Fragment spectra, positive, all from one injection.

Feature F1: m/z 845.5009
1) 90.0131;72
2) 343.8826;67
3) 349.2010;107 "C20H29O5+"
4) 373.0391;82
5) 411.0472;76
6) 519.2936;226
7) 845.5030;999 "C45H74NaO13+ (precursor)"
What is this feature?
Best ion formula, uncertain: C45H74NaO13+. Observed at 7.2 min.

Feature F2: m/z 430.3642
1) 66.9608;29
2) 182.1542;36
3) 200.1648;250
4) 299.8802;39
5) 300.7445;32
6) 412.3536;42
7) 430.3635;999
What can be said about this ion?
Mass differences fit H2O to 412.3536. Formula candidates: C23H48N3O4+, score 0.83. The first would be C23H47N3O4 as [M+H]+. Under C23H48N3O4+: peaks explained: 412.3536 C23H46N3O3+, 200.1648 C11H22NO2+, 182.1542 C11H20NO+. Observed at 4.2 min.

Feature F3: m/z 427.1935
1) 85.0289;653 "C4H5O2+"
2) 91.0394;87 "C3H7O3+"
3) 97.0287;167 "C5H5O2+"
4) 109.0289;45 "C6H5O2+"
5) 127.0391;422 "C6H7O3+"
6) 145.0495;999 "C6H9O4+"
7) 163.0598;370 "C6H11O5+"
8) 177.0546;150 "C10H9O3+"
9) 189.0079;73
10) 201.0072;66
11) 219.0176;78
12) 243.0169;75
13) 248.1123;55 "C10H18NO6+"
14) 261.0280;680
15) 265.0222;88
16) 273.0261;50
17) 279.0386;320
18) 291.0388;112
19) 321.0496;227
20) 388.2675;41
21) 393.4167;45
22) 427.1987;245
Which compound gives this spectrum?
Best ion formula, uncertain: C16H31N2O11+. Observed at 1.9 min.
Chance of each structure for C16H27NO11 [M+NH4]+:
- Linustatin, CC(C)(C#N)OC1OC(COC2OC(CO)C(O)C(O)C2O)C(O)C(O)C1O: 38%
- none of these: 62%

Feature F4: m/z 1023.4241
1) 72.9155;25
2) 242.8046;26
3) 358.1166;31
4) 376.0404;32
5) 451.1573;732 "C17H32KO11+"
6) 473.1963;44
7) 663.6914;42
8) 690.2631;81 "C33H47KO13+•"
9) 747.1801;60
10) 811.3205;59 "C35H55O21+"
11) 901.3621;365 "C44H62KO17+"
12) 902.3689;64
13) 1023.4183;999 "C48H72KO21+ (precursor)"
Best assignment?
Best ion formula, uncertain: C48H72KO21+. This ion alone may not settle the call. Observed at 5.8 min.

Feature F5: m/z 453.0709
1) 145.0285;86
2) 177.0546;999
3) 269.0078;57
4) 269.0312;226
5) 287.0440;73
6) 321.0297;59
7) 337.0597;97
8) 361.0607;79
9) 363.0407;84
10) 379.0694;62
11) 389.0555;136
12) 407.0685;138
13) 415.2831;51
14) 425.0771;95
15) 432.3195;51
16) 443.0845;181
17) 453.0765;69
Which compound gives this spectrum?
Probably not a sample metabolite as such: calcium adduct ion, CaC18H21O11+. Observed at 3.8 min.

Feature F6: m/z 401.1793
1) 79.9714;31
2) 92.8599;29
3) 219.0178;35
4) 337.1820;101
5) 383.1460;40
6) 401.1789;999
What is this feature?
Best ion formula, uncertain: C19H29O9+. A better scan would help confirm this. Observed at 4.9 min.

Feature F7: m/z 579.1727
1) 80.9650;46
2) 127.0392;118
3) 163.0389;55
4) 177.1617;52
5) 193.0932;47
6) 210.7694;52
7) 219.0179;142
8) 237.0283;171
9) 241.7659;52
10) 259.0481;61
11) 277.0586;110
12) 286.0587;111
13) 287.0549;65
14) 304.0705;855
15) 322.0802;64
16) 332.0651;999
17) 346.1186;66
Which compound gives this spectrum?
Fragments with one fitting formula: 127.0392 C6H7O3+. Formula candidates: C31H28N2NaO8+, score 0.10. Observed at 2.0 min.

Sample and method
Sample origin: Manihot esculenta
Mass spectrometer: Orbitrap Fusion
Setting: botanical garden, adult live plants
Material: leaf
Data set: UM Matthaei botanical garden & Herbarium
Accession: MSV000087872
